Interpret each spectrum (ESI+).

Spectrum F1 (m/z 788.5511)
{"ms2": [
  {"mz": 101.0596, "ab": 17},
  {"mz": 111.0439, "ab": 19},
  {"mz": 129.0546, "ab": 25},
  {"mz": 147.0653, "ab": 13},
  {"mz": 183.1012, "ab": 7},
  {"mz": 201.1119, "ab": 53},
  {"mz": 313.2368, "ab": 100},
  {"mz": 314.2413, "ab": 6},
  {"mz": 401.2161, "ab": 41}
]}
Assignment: Likely formula C42H74O12 ([M+NH4]+, ion C42H78NO12+). RT 9.9 min.
Annotated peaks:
m/z 101.0596 C5H9O2+
m/z 111.0439 C6H7O2+
m/z 129.0546 C6H9O3+
m/z 147.0653 C6H11O4+
m/z 183.1012 C10H15O3+
m/z 201.1119 C10H17O4+
m/z 313.2368 C18H33O4+
m/z 401.2161 C20H33O8+

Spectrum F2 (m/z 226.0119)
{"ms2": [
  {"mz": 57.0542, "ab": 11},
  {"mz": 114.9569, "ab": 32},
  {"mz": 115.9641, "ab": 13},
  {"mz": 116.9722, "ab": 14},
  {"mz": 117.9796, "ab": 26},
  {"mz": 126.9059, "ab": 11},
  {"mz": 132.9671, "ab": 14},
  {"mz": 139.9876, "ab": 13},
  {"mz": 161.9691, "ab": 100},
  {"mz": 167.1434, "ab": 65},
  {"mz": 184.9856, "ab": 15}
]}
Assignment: Reads as inorganic or metal-containing ion. RT 9.7 min.

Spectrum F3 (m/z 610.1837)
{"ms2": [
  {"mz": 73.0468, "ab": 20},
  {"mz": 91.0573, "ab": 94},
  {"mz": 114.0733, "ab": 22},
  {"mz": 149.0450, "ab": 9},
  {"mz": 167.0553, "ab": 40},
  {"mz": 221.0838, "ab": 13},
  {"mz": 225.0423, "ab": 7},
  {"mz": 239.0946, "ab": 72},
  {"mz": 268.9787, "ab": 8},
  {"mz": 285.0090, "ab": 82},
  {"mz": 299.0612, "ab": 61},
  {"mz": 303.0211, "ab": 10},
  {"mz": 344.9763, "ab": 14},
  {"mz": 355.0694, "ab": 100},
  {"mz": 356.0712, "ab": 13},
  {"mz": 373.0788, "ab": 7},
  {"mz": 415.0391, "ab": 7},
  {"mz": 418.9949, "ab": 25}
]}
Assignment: Reads as siloxane background ion. RT 9.7 min.

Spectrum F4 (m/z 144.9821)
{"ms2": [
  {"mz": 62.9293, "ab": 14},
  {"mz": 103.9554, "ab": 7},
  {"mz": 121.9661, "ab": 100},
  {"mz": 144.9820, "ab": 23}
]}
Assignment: Reads as inorganic or metal-containing ion. RT 9.8 min.

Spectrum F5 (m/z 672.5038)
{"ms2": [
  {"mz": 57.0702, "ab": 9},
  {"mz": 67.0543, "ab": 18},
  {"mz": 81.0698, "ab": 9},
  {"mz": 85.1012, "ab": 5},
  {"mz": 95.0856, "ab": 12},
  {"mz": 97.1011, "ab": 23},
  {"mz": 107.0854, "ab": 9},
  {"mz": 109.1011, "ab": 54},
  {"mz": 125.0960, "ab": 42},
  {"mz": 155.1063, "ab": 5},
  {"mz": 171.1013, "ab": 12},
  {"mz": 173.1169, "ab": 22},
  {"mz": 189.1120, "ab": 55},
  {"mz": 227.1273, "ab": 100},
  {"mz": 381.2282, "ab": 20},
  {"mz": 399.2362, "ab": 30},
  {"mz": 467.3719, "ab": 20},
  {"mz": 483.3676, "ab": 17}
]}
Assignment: Best ion formula, uncertain: C37H70NO9+. RT 9.7 min.
Annotated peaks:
m/z 57.0702 C4H9+
m/z 67.0543 C5H7+
m/z 81.0698 C6H9+
m/z 85.1012 C6H13+
m/z 95.0856 C7H11+
m/z 97.1011 C7H13+
m/z 107.0854 C8H11+
m/z 109.1011 C8H13+
m/z 125.0960 C8H13O+
m/z 155.1063 C9H15O2+
m/z 171.1013 C9H15O3+
m/z 173.1169 C9H17O3+
m/z 189.1120 C9H17O4+
m/z 227.1273 C12H19O4+
m/z 399.2362 C21H35O7+
m/z 467.3719 C28H51O5+
m/z 483.3676 C28H51O6+

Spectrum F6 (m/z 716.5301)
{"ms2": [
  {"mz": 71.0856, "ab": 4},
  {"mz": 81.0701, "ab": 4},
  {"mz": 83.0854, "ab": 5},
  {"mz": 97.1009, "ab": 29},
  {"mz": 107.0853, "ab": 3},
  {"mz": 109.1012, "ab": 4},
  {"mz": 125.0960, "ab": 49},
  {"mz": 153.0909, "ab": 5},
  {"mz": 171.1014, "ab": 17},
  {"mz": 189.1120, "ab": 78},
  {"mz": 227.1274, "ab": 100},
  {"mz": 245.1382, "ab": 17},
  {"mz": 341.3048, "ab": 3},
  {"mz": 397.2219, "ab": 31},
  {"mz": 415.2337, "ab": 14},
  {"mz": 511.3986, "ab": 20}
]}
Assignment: Best ion formula, uncertain: C39H74NO10+. RT 9.9 min.
Annotated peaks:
m/z 81.0701 C6H9+
m/z 83.0854 C6H11+
m/z 97.1009 C7H13+
m/z 125.0960 C8H13O+
m/z 153.0909 C9H13O2+
m/z 171.1014 C9H15O3+
m/z 189.1120 C9H17O4+
m/z 227.1274 C12H19O4+
m/z 245.1382 C12H21O5+
m/z 415.2337 C21H35O8+
m/z 511.3986 C30H55O6+

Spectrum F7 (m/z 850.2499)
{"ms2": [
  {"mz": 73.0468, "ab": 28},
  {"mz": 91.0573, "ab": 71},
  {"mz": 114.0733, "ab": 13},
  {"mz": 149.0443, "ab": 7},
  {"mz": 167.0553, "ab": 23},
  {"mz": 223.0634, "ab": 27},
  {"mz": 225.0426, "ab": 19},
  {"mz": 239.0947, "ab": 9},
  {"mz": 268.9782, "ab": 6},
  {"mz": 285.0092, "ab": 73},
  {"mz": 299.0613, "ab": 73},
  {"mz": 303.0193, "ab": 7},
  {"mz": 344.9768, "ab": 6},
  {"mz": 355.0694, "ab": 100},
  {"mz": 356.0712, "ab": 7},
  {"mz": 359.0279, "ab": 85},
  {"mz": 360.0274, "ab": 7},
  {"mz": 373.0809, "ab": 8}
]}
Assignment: Reads as siloxane background ion. RT 9.8 min.

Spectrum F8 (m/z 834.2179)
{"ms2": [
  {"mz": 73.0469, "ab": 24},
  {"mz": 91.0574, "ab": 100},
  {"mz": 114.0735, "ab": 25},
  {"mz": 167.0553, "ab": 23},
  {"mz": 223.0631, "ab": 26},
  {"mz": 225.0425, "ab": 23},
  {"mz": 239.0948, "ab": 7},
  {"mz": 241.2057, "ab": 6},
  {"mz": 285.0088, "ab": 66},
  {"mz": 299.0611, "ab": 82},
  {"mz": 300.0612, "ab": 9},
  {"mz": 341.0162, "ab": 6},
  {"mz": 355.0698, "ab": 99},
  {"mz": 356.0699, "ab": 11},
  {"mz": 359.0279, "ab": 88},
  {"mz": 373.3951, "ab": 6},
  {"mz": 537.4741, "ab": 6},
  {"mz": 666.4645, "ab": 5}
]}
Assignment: Reads as siloxane background ion. RT 9.8 min.

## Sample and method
Organism listed for the study: Mammalia
Mass spectrometer: Q Exactive
Material: in vitro digested food
Method: LC-MS/MS, Q Exactive, DDA
Extract: 50% methanol
Title: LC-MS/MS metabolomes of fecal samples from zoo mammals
